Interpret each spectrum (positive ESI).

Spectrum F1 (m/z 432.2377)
119.049|9999 = C8H7O+
135.057|4643
414.024|2103
98.993|1031
361.048|970
361.903|952
128.994|668
133.070|633
415.198|611
110.920|509
81.086|470
74.987|434
90.937|400
Best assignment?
Ion formula probably C24H34NO6+. Confidence 0.57. Retention time: 162 s.

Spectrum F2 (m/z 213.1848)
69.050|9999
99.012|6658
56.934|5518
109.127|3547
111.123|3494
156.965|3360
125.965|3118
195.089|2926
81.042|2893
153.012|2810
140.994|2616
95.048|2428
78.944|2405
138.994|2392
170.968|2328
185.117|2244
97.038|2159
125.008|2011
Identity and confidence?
Ion formula probably C13H25O2+. Some main peaks are unassigned, so the spectrum may be mixed. Retention time: 162 s.

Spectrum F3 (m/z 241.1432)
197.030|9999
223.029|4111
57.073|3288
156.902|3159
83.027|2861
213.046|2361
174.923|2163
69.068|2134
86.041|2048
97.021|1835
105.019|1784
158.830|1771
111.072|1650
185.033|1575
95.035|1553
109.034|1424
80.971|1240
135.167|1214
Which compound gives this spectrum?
Unknown. Retention time: 162 s.

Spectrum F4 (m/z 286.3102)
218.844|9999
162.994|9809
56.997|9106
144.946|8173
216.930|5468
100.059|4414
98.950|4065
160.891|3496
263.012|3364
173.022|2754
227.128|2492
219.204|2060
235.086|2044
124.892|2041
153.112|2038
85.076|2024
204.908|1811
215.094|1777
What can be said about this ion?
No confident match or formula. Retention time: 162 s.

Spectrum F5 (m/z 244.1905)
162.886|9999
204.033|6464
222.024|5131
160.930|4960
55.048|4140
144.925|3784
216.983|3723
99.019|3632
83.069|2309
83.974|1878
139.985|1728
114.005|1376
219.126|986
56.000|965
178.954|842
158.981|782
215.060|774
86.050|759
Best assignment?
Ion formula probably C13H26NO3+. Some main peaks are unassigned, so the spectrum may be mixed. Retention time: 162 s.

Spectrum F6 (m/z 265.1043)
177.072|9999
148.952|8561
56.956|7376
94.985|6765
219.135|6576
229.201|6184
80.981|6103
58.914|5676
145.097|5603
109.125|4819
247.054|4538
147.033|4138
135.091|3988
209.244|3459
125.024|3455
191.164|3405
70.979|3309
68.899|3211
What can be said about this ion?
Ion formula probably C12H18NaO5+. Another ion of the same compound would help confirm this. Some main peaks are unassigned, so the spectrum may be mixed. Retention time: 162 s.

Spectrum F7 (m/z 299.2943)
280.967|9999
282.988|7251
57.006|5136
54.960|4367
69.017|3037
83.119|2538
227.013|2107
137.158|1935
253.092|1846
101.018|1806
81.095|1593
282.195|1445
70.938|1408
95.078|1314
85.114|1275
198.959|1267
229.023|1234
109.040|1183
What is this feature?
Ion formula probably C19H39O2+. Retention time: 163 s.

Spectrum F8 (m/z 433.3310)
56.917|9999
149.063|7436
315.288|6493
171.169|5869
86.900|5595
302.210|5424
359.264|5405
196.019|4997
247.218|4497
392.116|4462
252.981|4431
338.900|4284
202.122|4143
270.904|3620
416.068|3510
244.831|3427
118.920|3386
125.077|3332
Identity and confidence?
Ion formula probably C27H45O4+. Some main peaks are unassigned, so the spectrum may be mixed. Retention time: 163 s.

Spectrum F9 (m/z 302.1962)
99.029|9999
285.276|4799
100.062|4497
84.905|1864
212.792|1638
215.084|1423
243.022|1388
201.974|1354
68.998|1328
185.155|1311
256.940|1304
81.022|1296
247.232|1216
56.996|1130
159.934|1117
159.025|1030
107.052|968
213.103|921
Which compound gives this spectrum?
The ion is C15H28NO5+. This scan alone may not settle the call. Some main peaks are unassigned, so the spectrum may be mixed. Retention time: 164 s.

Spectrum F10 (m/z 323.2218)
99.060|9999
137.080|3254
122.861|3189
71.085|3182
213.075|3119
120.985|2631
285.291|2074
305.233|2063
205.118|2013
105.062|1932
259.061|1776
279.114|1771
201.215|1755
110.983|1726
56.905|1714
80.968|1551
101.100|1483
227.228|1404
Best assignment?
Ion formula probably C19H31O4+. Retention time: 164 s.

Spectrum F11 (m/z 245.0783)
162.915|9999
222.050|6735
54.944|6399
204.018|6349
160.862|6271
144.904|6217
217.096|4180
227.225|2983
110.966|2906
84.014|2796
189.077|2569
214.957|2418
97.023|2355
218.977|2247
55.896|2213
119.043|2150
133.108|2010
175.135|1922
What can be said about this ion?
Ion formula probably C12H14NaO4+. This scan alone may not settle the call. Some main peaks are unassigned, so the spectrum may be mixed. Retention time: 164 s.

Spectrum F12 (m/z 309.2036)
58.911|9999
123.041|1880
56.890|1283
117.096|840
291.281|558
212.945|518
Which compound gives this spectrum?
Ion formula probably C16H30NaO4+. Another ion of the same compound would help confirm this. Some main peaks are unassigned, so the spectrum may be mixed. Retention time: 165 s.

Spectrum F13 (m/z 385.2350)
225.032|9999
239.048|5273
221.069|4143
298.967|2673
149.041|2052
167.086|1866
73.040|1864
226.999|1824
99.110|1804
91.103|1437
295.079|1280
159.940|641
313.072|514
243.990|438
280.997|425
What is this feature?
Ion formula probably C22H34NaO4+. Another ion of the same compound would help confirm this. Some main peaks are unassigned, so the spectrum may be mixed. Retention time: 165 s.

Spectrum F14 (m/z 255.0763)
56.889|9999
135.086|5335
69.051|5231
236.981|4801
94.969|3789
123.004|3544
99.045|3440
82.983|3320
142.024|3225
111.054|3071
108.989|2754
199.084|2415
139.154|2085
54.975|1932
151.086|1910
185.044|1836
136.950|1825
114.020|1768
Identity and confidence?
Unknown. Retention time: 165 s.

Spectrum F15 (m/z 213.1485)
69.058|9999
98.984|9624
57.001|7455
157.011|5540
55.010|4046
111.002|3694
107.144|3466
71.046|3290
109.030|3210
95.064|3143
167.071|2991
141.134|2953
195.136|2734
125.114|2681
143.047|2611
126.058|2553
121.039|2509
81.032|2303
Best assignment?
Ion formula probably C12H21O3+. Some main peaks are unassigned, so the spectrum may be mixed. Retention time: 166 s.

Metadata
Organism: Homo sapiens
MS platform: Orbitrap Eclipse
Preparation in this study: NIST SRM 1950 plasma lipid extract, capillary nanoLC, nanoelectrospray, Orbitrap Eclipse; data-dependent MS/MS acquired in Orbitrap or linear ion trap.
Sample metadata: method: MS/MS in quadrupole linear ion trap; material: plasma (NIST SRM 1950 reference material)
Title: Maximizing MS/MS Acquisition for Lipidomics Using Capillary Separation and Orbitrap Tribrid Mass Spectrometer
Tags: lipidomics, nanoLC, tribrid instrument
MassIVE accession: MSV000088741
